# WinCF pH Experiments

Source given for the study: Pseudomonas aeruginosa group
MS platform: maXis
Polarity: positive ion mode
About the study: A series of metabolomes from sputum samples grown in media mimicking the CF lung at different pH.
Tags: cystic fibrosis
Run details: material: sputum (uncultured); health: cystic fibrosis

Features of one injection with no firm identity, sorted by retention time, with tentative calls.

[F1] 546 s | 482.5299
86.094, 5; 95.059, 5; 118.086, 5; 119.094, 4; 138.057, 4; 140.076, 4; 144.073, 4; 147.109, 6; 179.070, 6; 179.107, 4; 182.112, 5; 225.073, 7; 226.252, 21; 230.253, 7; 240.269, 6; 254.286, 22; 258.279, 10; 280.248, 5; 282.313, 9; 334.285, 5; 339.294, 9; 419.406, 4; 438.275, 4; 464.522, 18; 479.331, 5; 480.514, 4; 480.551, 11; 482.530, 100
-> Ion formula C32H68NO+; adduct and structure open. This scan alone may not settle the call.

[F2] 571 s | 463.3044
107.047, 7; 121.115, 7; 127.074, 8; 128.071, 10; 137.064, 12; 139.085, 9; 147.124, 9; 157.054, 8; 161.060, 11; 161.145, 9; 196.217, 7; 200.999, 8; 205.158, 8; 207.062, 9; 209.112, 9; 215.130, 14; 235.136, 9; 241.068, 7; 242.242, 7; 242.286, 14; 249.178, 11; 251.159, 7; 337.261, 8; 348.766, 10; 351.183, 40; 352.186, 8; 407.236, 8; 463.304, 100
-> Fragments with one fitting formula: 147.124 C5H15N4O+, 128.071 C6H10NO2+.

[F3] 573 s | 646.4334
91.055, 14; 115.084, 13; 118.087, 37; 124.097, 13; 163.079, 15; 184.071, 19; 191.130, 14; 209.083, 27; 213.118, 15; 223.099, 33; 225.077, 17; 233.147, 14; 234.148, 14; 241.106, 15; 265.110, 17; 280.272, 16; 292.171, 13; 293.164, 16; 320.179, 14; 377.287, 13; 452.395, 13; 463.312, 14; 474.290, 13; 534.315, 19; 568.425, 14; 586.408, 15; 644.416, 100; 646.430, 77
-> Fragments with one fitting formula: 118.087 C5H12NO2+, 91.055 C7H7+.

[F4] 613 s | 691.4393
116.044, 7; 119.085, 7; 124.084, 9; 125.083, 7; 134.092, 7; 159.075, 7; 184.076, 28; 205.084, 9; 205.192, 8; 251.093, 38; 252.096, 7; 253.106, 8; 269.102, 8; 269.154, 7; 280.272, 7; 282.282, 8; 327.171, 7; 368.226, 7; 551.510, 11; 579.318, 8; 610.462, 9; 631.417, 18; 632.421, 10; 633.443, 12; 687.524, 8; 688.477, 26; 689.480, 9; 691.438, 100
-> Neutral losses: C2H4O2 to 631.417. Fragments with one fitting formula: 119.085 C9H11+.

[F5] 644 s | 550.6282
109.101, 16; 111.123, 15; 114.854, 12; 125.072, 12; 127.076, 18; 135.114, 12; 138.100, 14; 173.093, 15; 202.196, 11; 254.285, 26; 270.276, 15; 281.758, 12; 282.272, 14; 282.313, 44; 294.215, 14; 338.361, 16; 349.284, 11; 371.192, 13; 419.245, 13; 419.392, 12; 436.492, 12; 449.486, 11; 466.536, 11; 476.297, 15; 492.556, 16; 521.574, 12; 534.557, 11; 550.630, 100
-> Tentative composition C38H80N+. Much of the strong signal is not assigned to this ion.

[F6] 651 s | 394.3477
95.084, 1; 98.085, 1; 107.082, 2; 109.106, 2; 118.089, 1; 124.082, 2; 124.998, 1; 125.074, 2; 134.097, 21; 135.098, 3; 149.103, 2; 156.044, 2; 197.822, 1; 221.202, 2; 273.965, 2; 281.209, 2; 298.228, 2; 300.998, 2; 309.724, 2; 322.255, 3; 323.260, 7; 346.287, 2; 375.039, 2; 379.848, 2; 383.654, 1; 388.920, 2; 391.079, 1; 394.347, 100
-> Tentative composition C28H44N+.

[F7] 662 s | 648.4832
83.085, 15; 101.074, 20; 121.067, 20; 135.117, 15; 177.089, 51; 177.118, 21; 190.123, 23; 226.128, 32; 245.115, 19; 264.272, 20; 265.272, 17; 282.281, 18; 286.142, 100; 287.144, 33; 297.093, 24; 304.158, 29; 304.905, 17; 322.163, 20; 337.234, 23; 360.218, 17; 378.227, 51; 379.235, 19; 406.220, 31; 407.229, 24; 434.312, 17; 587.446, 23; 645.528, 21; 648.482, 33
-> Fragments with one fitting formula: 135.117 C10H15+, 83.085 C6H11+.

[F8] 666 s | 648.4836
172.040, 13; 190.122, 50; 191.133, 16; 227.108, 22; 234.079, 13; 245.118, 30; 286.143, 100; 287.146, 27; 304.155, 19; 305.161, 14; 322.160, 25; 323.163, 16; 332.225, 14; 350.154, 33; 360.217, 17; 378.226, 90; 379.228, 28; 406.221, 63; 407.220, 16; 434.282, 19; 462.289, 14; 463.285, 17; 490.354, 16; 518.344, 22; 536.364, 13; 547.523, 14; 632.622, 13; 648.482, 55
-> Not annotated.

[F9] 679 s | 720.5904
98.104, 7; 101.072, 7; 121.100, 5 (C9H13+); 146.979, 5; 153.127, 5 (C10H17O+); 164.027, 6; 184.075, 100; 185.077, 13; 235.063, 5; 248.244, 6; 264.144, 5; 266.288, 5; 282.065, 6; 294.127, 5; 308.291, 9; 309.276, 5; 313.276, 5; 325.279, 5; 337.291, 7 (C25H37+); 347.349, 5; 348.306, 5; 379.286, 5; 418.243, 5; 497.280, 6; 577.522, 14; 578.553, 5; 588.357, 5; 720.592, 6 (C40H83NO7P+ precursor)
-> Probably PC O-32:0, C40H82NO7P, as [M+H]+. Estimated probability 0.81.

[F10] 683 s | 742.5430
95.088, 14; 101.074, 9; 112.091, 8; 116.071, 11 (C5H10NO2+); 118.087, 20 (C5H12NO2+); 119.091, 8; 153.127, 9 (C10H17O+); 178.098, 8; 184.074, 100; 189.088, 9; 223.099, 10 (C15H13NO+•); 225.088, 10 (C8H18O5P+); 235.059, 16 (C12H11O5+); 251.091, 58 (C13H15O5+); 252.094, 14; 253.071, 23; 269.104, 41 (C16H15NO3+•); 293.100, 12; 306.131, 12 (C9H25NO8P+); 308.151, 24 (C16H22NO5+); 309.138, 22; 327.145, 13; 381.228, 11; 493.381, 9 (C30H54O3P+); 520.276, 11; 603.534, 17 (C39H71O4+ (loss of C2H6NO4P)); 604.545, 10; 605.551, 45 (C39H73O4+ (loss of C2H4NO4P))
-> Tentative composition C41H77NO8P+.

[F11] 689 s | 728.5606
97.101, 14 (C7H13+); 149.142, 13; 151.146, 19; 184.076, 32; 223.122, 17; 250.144, 28 (C14H20NO3+); 251.093, 43; 267.297, 14; 269.106, 22; 271.257, 12; 279.165, 12; 293.175, 18 (C17H25O4+); 294.132, 36; 295.135, 14; 300.072, 13; 313.139, 15 (C12H26O7P+); 337.275, 100 (C21H37O3+); 338.274, 29; 339.292, 41 (C24H37N+•); 383.233, 18 (C21H36O4P+); 392.294, 20; 393.296, 23; 477.320, 12; 536.395, 14; 587.536, 15 (C39H71O3+ (loss of C2H8NO4P)); 588.544, 24 (C35H75NO3P+ (loss of C6H4O4)); 589.559, 20; 666.537, 17 (C40H75O5P+•)
-> Tentative composition C41H79NO7P+. Estimated probability 0.61.

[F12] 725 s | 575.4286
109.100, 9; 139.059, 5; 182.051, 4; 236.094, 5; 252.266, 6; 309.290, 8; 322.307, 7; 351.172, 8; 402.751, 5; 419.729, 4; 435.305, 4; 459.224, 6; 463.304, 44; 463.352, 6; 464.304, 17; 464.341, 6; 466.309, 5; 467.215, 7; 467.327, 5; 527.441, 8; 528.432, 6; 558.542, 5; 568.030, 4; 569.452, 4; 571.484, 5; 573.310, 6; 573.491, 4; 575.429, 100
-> Tentative composition C33H60NaO6+.

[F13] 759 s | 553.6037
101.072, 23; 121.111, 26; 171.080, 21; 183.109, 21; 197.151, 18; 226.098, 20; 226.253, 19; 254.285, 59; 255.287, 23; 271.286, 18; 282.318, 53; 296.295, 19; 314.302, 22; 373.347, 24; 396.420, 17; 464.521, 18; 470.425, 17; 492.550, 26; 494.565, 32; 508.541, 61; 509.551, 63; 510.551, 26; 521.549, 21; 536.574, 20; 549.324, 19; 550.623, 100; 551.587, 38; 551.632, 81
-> Neutral losses: NH3 to 536.574. Fragments with one fitting formula: 101.072 C4H9N2O+.

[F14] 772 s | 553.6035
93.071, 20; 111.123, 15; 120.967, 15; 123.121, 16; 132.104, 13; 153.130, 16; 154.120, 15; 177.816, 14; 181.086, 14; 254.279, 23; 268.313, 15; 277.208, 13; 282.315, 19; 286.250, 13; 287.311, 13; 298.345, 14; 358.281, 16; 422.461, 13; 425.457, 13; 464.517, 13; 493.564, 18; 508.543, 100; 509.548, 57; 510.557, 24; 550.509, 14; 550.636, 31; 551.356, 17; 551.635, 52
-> Neutral losses: C2H7N to 508.543.

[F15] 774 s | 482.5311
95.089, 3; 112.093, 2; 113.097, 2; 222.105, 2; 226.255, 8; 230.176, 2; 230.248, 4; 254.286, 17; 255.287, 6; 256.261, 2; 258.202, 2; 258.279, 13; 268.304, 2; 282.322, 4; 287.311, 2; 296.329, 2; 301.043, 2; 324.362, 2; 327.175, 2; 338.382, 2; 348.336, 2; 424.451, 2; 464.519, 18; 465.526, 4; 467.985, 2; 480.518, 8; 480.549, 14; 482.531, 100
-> Ion formula C32H68NO+; adduct and structure open. This scan alone may not settle the call.

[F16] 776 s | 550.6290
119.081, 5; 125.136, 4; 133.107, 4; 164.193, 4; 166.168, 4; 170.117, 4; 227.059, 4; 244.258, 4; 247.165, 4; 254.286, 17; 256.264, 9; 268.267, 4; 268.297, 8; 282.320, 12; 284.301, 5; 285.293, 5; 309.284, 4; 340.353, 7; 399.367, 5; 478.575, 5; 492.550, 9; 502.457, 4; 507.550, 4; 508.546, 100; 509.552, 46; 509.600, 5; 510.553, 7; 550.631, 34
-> Tentative composition C38H80N+. Much of the strong signal is not assigned to this ion.

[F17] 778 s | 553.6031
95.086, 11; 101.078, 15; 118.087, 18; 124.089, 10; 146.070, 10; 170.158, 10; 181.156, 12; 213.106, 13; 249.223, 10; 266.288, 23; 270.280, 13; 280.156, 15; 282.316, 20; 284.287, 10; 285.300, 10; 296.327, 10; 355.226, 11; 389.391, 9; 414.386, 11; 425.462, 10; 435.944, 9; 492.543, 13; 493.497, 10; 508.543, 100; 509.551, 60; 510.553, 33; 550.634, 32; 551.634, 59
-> Neutral losses: C2H7N to 508.543. Fragments with one fitting formula: 95.086 C7H11+.
